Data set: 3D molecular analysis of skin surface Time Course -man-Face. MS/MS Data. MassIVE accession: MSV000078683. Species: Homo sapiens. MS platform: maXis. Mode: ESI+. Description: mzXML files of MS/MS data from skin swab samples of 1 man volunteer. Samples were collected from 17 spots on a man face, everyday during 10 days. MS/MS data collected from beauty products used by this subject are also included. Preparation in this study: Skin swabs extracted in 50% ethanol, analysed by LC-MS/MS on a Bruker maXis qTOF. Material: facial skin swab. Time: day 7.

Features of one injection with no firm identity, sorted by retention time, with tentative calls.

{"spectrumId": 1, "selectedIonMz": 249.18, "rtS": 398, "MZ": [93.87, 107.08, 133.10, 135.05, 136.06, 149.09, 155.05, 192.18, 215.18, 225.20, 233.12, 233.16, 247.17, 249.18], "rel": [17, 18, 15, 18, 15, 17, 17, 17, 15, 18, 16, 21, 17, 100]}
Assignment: Ion formula C14H26NaO2+; adduct and structure open. Another ion of the same compound would help confirm this.

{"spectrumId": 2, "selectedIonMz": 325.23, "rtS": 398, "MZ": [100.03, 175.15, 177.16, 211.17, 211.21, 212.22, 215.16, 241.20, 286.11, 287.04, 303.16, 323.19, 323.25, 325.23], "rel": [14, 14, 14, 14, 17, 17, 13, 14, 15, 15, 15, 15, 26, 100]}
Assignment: Best ion formula, uncertain: C17H34NaO4+. Another ion of the same compound would help confirm this.

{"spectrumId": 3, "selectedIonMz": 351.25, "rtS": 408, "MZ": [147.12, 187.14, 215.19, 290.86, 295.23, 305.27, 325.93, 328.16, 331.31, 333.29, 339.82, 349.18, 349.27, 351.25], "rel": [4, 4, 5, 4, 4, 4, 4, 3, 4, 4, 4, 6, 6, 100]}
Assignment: Best ion formula, uncertain: C19H36NaO4+. Another ion of the same compound would help confirm this.

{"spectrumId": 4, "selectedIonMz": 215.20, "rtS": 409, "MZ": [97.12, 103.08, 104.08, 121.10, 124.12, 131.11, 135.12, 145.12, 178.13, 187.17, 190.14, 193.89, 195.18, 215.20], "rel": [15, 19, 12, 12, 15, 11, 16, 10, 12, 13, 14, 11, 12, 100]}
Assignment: Best ion formula, uncertain: C13H27O2+. This scan alone may not settle the call.

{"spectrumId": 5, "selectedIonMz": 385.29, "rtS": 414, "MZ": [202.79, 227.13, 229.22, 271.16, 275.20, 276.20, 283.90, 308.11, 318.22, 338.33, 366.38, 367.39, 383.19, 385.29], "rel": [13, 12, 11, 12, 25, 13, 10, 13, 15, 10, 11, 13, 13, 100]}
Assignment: Best ion formula, uncertain: C20H42NaO5+. Another ion of the same compound would help confirm this.

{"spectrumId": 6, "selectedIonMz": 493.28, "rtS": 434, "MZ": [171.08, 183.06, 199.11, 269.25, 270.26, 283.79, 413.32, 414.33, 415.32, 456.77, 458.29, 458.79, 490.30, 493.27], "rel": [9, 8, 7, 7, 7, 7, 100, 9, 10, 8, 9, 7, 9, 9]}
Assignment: Tentatively CCCCCCCCCCCCCCOCCOCCOCCOCCOS(=O)(=O)O or a related isomer (C22H46O8S, [M+Na]+). Class: Organic sulfuric acids and derivatives. This scan alone may not settle the call.
Candidates for C22H46O8S [M+Na]+, with the chance of each: 0.64 CCCCCCCCCCCCCCOCCOCCOCCOCCOS(=O)(=O)O; 0.36 other

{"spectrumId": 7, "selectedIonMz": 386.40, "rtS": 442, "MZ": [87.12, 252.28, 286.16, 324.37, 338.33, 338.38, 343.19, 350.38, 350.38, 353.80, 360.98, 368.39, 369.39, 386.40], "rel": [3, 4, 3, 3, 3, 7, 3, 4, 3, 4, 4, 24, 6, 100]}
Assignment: Best ion formula, uncertain: C24H52NO2+.

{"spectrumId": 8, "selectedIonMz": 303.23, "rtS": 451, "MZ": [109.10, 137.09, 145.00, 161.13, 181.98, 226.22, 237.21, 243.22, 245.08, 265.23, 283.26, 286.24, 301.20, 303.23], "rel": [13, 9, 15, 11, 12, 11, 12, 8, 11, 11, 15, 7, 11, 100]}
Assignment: Best ion formula, uncertain: C18H32NaO2+. Another ion of the same compound would help confirm this.

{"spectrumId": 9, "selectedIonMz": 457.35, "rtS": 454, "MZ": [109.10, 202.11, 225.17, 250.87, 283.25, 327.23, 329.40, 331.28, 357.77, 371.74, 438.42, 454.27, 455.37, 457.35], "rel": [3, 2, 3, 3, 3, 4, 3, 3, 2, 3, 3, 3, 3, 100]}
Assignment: Best ion formula, uncertain: C24H50NaO6+. Another ion of the same compound would help confirm this.

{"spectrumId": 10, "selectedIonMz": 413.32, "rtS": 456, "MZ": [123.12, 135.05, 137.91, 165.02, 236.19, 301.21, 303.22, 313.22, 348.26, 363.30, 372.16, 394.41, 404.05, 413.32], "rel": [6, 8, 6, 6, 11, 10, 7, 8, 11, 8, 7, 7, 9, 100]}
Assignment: Best ion formula, uncertain: C22H46NaO5+. Another ion of the same compound would help confirm this.

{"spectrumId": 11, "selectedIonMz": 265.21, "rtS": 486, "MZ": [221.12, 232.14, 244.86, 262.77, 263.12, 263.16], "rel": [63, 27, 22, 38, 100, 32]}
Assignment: Ion formula C15H30NaO2+; adduct and structure open. Another ion of the same compound would help confirm this.

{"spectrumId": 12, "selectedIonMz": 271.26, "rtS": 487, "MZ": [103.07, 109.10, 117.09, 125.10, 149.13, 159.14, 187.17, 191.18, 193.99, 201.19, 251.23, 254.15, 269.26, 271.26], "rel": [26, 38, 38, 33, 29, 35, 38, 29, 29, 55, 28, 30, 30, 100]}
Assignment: Best ion formula, uncertain: C17H35O2+. This scan alone may not settle the call.

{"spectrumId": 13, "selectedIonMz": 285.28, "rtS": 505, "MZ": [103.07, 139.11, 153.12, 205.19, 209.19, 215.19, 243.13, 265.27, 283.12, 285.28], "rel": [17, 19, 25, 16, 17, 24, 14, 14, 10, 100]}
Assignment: Best ion formula, uncertain: C18H37O2+. This scan alone may not settle the call.

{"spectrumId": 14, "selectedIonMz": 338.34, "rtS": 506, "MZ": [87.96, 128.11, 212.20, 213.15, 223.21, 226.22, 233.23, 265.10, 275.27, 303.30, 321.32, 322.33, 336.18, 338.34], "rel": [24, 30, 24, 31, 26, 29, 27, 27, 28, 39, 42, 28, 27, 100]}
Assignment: Best ion formula, uncertain: C22H44NO+. This scan alone may not settle the call.

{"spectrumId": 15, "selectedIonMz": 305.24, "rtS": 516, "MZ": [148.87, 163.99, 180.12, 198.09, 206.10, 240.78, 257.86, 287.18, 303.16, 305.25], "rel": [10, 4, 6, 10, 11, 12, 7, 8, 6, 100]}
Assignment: Best ion formula, uncertain: C18H34NaO2+. Another ion of the same compound would help confirm this.
